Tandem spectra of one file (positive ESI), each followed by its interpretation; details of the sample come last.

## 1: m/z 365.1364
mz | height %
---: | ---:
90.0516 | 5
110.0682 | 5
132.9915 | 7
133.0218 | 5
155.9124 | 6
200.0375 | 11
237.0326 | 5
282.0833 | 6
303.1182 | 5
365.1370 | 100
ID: Tentative composition C20H22NaO5+. A better scan would help confirm this. tR 2.4 min.

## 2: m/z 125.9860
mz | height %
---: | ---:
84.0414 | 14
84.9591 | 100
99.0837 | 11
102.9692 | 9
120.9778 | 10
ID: Reads as inorganic or metal-containing ion. Confidence 0.65. tR 2.4 min.

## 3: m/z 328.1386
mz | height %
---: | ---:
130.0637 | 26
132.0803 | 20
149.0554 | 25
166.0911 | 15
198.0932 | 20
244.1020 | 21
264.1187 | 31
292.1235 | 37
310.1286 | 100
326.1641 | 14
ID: C15H22NO7+; most likely C15H21NO7 as [M+H]+. No structure assigned. tR 2.5 min.

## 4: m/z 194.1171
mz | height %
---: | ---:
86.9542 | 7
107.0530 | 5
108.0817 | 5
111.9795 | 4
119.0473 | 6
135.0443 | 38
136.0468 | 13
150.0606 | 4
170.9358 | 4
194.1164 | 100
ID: Composition C11H16NO2+; not identified further. A better scan would help confirm this. tR 2.5 min.

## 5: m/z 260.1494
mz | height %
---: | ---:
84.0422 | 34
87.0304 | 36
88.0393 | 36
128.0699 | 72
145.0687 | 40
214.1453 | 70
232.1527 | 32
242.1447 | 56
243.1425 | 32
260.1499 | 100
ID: C12H22NO5+; most likely C12H21NO5 as [M+H]+. No structure assigned. tR 2.5 min.

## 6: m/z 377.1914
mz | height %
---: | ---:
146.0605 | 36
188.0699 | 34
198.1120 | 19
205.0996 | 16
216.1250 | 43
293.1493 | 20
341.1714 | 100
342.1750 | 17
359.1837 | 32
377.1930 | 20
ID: C16H29N2O8+; most likely C16H28N2O8 as [M+H]+. No structure assigned. Likely class: Carboxylic acids and derivatives. Confidence 0.90. tR 2.5 min.
Fragment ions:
  m/z 377.1930 C16H29N2O8+ (precursor)
  m/z 341.1714 C16H25N2O6+
  m/z 293.1493 C15H21N2O4+
  m/z 216.1250 C13H16N2O+•
  m/z 198.1120 C10H16NO3+
  m/z 188.0699 C11H10NO2+
  m/z 146.0605 C9H8NO+

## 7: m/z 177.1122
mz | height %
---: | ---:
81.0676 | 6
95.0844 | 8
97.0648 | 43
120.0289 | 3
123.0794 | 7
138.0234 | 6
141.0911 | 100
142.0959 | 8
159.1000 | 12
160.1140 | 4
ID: C8H17O4+; most likely C8H16O4 as [M+H]+. No structure assigned. A better scan would help confirm this. Confidence 0.91. tR 2.5 min.
Fragment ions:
  m/z 141.0911 C8H13O2+
  m/z 123.0794 C8H11O+
  m/z 97.0648 C6H9O+
Ranked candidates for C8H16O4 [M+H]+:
  CC(O)C1(O)CCC(O)OC1C (in silico), p=16%
  2,3-Dihydropyrenophorolic acid, CC(O)CCC(O)CCC(=O)O, p=3%
  none of these, p=81%

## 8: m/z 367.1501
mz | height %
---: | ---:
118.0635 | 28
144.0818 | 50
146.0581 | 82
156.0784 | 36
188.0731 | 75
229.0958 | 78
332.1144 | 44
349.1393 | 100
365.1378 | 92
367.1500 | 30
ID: Composition C17H23N2O7+; not identified further. A better scan would help confirm this. tR 2.6 min.

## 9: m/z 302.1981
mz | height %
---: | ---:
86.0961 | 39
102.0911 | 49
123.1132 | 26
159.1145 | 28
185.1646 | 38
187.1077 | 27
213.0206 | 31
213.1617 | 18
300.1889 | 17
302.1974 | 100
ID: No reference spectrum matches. No confident formula. By mass alone: 102.0911 C5H12NO+, 86.0961 C5H12N+. tR 2.6 min.

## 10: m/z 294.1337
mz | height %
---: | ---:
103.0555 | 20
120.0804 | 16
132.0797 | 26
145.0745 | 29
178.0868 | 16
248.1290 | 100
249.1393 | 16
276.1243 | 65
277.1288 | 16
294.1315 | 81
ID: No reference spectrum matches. No confident formula. Precursor loses CH2O2 to 248.1290, C6H10O5 to 132.0797. By mass alone: 120.0804 C8H10N+. tR 2.6 min.

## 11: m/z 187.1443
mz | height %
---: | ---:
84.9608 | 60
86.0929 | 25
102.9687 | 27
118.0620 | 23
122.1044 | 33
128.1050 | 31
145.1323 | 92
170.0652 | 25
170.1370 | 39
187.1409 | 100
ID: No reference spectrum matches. No confident formula. Precursor loses C2H2O to 145.1323. tR 2.6 min.

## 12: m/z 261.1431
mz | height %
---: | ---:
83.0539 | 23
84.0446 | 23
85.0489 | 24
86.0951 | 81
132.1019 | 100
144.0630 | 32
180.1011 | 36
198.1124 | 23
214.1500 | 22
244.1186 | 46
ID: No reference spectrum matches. No confident formula. By mass alone: 132.1019 C6H14NO2+, 84.0446 C4H6NO+. tR 2.6 min.

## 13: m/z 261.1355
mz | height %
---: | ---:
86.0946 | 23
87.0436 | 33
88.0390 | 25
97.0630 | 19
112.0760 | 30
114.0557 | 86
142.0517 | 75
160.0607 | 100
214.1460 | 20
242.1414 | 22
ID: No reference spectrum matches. No confident formula. By mass alone: 112.0760 C6H10NO+, 88.0390 C3H6NO2+, 87.0436 C4H7O2+. tR 2.6 min.

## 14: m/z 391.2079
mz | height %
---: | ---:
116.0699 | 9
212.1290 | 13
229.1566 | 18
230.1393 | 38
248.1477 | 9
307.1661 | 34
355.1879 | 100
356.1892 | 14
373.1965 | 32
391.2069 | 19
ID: C17H31N2O8+; most likely C17H30N2O8 as [M+H]+. No structure assigned. tR 2.6 min.

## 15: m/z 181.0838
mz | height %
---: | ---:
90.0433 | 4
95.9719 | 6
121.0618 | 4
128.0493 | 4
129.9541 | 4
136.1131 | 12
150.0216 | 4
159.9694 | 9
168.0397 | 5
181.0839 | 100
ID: Tentative composition C8H14NaO3+. Another ion of the same compound would help confirm this. tR 2.6 min.

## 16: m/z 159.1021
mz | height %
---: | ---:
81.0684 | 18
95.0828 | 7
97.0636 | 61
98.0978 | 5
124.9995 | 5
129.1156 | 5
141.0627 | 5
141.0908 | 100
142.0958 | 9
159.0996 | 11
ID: C8H15O3+; most likely C8H14O3 as [M+H]+. No structure assigned. A better scan would help confirm this. Confidence 0.88. tR 2.6 min.
Fragment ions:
  m/z 159.0996 C8H15O3+ (precursor)
  m/z 141.0908 C8H13O2+

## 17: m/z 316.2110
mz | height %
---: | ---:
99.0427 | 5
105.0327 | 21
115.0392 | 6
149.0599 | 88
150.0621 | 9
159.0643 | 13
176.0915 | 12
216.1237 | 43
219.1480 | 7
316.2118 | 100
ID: Tentatively COC(=O)CCC(=O)OCCN1C(C)(C)CC(O)CC1(C)C or a related isomer (C16H29NO5, [M+H]+). Confidence 0.52. tR 2.7 min.
Fragment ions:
  m/z 216.1237 C10H18NO4+
  m/z 176.0915 C7H14NO4+
  m/z 159.0643 C7H11O4+
  m/z 149.0599 C9H9O2+
  m/z 115.0392 C5H7O3+
  m/z 105.0327 C7H5O+
Ranked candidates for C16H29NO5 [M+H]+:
  COC(=O)CCC(=O)OCCN1C(C)(C)CC(O)CC1(C)C, p=41%
  C=C(CC(=O)OC)OOCCN1C(C)(C)CC(O)CC1(C)C, p=7%
  COC(=O)CCC(=O)OCCN1C(C)(C)CCC(O)C1(C)C, p=5%
  none of these, p=47%

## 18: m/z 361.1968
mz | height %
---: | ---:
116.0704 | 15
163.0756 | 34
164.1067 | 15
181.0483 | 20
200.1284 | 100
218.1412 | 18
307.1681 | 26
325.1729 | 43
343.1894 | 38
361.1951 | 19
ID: C16H29N2O7+; most likely C16H28N2O7 as [M+H]+. No structure assigned. A better scan would help confirm this. Confidence 0.73. tR 2.7 min.
Fragment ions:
  m/z 361.1951 C16H29N2O7+ (precursor)
  m/z 218.1412 C13H18N2O+•
  m/z 200.1284 C10H18NO3+
  m/z 164.1067 C10H14NO+
  m/z 163.0756 C10H11O2+
  m/z 116.0704 C5H10NO2+

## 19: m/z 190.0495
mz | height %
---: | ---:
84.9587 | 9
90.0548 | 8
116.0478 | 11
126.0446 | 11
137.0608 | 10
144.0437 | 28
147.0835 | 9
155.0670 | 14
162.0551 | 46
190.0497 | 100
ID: Composition C10H8NO3+; not identified further. tR 2.7 min.

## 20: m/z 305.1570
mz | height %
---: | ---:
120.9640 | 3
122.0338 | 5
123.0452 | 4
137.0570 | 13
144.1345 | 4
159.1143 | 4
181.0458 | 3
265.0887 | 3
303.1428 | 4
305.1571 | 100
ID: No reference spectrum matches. No confident formula. tR 2.7 min.

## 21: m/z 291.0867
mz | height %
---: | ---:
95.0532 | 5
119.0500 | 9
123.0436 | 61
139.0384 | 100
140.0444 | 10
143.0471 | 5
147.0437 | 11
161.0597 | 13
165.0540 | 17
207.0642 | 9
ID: [M+H]+ of C15H14O6, probably epicatechin, Oc1cc(O)c2c(c1)OC(c1ccc(O)c(O)c1)C(O)C2. Confidence 0.80. tR 2.7 min.
Fragment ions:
  m/z 207.0642 C11H11O4+
  m/z 165.0540 C9H9O3+
  m/z 161.0597 C10H9O2+
  m/z 147.0437 C9H7O2+
  m/z 139.0384 C7H7O3+
  m/z 123.0436 C7H7O2+
Ranked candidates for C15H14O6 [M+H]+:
  epicatechin, Oc1cc(O)c2c(c1)OC(c1ccc(O)c(O)c1)C(O)C2, p=80%
  none of these, p=20%

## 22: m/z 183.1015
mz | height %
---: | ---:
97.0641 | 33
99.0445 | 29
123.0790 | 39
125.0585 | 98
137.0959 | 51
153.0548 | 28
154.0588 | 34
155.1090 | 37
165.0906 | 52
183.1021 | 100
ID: Composition C10H15O3+; not identified further. A better scan would help confirm this. tR 2.7 min.

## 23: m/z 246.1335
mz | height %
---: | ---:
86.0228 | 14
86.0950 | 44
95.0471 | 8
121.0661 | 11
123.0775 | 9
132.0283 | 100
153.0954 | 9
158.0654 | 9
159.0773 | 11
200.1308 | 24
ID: C11H20NO5+; most likely C11H19NO5 as [M+H]+. No structure assigned. Confidence 0.82. tR 2.7 min.
Fragment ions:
  m/z 132.0283 C4H6NO4+
  m/z 86.0228 C3H4NO2+

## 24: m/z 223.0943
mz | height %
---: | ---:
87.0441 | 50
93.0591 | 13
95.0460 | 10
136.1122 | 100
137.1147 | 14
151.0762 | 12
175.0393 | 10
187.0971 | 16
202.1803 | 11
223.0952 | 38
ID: Tentative composition C10H16NaO4+. A better scan would help confirm this. tR 2.7 min.

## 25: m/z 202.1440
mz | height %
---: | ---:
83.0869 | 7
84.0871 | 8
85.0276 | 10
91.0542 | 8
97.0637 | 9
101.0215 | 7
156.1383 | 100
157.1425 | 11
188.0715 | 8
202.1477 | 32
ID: C10H20NO3+; most likely C10H19NO3 as [M+H]+. No structure assigned. Confidence 0.78. tR 2.7 min.
Fragment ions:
  m/z 156.1383 C9H18NO+
  m/z 91.0542 C7H7+
  m/z 85.0276 C4H5O2+

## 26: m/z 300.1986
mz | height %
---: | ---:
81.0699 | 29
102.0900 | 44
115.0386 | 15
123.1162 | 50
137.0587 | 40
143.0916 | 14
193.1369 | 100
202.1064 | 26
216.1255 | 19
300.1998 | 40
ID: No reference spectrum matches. No confident formula. By mass alone: 123.1162 C9H15+, 81.0699 C6H9+. tR 2.7 min.

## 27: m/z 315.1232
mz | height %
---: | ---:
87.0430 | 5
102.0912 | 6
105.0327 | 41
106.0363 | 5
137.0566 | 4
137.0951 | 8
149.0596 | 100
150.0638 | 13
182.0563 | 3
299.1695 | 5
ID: Tentatively Diethylene glycol dibenzoate, O=C(OCCOCCOC(=O)c1ccccc1)c1ccccc1 or a related isomer (C18H18O5, [M+H]+). A better scan would help confirm this. Confidence 0.54. tR 2.7 min.
Fragment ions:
  m/z 149.0596 C9H9O2+
  m/z 137.0951 C9H13O+
  m/z 105.0327 C7H5O+
  m/z 87.0430 C4H7O2+
Ranked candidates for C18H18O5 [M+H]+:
  Diethylene glycol dibenzoate, O=C(OCCOCCOC(=O)c1ccccc1)c1ccccc1, p=39%
  none of these, p=61%

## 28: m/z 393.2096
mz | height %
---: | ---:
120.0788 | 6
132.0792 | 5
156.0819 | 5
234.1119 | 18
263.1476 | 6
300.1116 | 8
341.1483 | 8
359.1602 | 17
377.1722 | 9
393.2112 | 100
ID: Composition C16H34NaO9+; not identified further. Another ion of the same compound would help confirm this. tR 2.7 min.

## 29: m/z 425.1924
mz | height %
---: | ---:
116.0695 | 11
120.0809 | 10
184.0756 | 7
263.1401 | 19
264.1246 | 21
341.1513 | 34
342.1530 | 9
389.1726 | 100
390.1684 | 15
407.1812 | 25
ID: Composition C20H29N2O8+; not identified further. A better scan would help confirm this. tR 2.8 min.

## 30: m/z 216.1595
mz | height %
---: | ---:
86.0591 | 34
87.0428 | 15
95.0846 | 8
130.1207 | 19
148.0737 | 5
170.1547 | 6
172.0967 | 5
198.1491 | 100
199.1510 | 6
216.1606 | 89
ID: C11H22NO3+; most likely C11H21NO3 as [M+H]+. No structure assigned. A better scan would help confirm this. Confidence 0.73. tR 2.8 min.
Fragment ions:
  m/z 216.1606 C11H22NO3+ (precursor)
  m/z 198.1491 C11H20NO2+
  m/z 172.0967 C8H14NO3+
  m/z 170.1547 C10H20NO+
  m/z 95.0846 C7H11+
  m/z 86.0591 C4H8NO+

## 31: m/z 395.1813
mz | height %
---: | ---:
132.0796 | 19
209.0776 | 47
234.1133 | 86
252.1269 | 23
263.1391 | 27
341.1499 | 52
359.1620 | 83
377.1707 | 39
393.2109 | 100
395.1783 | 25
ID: Composition C19H27N2O7+; not identified further. A better scan would help confirm this. tR 2.8 min.

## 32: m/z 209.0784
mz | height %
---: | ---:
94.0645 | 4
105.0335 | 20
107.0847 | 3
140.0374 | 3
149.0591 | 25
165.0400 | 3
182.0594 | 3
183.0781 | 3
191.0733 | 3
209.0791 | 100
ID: Tentative composition C9H14NaO4+. Confidence 0.83. tR 2.8 min.
Fragment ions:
  m/z 209.0791 C9H14NaO4+ (precursor)
  m/z 149.0591 C9H9O2+
  m/z 107.0847 C8H11+
  m/z 105.0335 C7H5O+

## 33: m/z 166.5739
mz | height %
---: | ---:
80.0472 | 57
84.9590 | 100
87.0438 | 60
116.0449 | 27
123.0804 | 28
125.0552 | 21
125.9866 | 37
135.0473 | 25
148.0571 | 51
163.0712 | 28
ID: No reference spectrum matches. No confident formula. tR 2.8 min.

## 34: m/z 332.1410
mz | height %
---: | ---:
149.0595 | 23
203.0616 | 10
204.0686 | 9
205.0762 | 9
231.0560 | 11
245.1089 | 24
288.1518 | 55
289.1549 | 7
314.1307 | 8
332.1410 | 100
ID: C17H19FN3O3+; most likely C17H18FN3O3 as [M+H]+. No structure assigned. Confidence 0.86. tR 2.8 min.
Fragment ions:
  m/z 332.1410 C17H19FN3O3+ (precursor)
  m/z 314.1307 C17H17FN3O2+
  m/z 245.1089 C14H14FN2O+
  m/z 231.0560 C12H8FN2O2+
  m/z 203.0616 C11H8FN2O+
  m/z 149.0595 C9H9O2+

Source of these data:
Organism: Homo sapiens
Acquired on: maXis
Study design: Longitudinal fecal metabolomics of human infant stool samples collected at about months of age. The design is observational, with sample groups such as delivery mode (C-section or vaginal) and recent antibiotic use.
This injection: treatment: antibiotic use within <1 week; material: stool; extract: 90% EtOH; clinical group: born by C-section
Title: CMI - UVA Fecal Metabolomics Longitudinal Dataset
